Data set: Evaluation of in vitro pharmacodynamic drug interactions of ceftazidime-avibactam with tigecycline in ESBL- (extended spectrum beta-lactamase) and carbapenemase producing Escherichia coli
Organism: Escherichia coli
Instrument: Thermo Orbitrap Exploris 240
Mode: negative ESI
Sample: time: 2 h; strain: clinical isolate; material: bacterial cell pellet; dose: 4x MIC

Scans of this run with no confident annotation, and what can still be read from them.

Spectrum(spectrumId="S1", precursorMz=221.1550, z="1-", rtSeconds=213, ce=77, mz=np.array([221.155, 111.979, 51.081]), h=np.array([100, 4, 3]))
The ion is C14H21O2-. May be an in-source fragment.

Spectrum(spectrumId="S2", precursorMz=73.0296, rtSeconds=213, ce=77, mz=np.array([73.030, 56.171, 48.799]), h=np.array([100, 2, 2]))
The ion is C3H5O2-. This scan alone may not settle the call.

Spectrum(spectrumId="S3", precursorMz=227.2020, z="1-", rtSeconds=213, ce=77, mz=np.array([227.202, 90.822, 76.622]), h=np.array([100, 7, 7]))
The ion is C14H27O2-. This scan alone may not settle the call.

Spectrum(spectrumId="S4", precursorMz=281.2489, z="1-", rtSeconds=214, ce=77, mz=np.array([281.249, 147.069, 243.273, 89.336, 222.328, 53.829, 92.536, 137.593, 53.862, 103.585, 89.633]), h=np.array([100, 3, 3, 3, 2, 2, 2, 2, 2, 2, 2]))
The ion is C18H33O2-. This scan alone may not settle the call.

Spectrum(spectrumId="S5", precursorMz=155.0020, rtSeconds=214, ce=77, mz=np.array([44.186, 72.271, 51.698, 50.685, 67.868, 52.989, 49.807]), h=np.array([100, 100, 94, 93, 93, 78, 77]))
Best ion formula, uncertain: C3H7O5S-. This scan alone may not settle the call. Much of the strong signal is not assigned to this ion.

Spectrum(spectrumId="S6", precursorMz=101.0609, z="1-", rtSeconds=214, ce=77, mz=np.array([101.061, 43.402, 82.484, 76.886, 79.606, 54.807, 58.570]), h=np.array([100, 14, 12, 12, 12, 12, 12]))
The ion is C5H9O2-. This scan alone may not settle the call.

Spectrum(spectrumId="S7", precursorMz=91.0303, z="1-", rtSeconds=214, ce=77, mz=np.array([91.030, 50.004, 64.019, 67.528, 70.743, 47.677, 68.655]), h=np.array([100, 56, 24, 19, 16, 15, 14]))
Likely formula C5H4N2 ([M-H]-, ion C5H3N2-). (p = 0.98).
Peaks: m/z 50.004 C3N- | m/z 64.019 C4H2N- | m/z 91.030 C5H3N2- (precursor)
Candidates for C5H4N2 [M-H]-, with the chance of each: 0.11 Pyrrole-2-carbonitrile, N#Cc1ccc[nH]1 | 0.07 1H-pyrrole-3-carbonitrile, N#Cc1cc[nH]c1 | 0.03 pent-2-enedinitrile, N#CC=CCC#N | 0.79 none of these

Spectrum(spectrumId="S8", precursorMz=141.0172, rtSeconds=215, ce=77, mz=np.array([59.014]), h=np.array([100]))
Best ion formula, uncertain: C4H6NaO4-. Another ion of the same compound would help confirm this. (p = 0.86).
Peaks: m/z 59.014 C2H3O2-
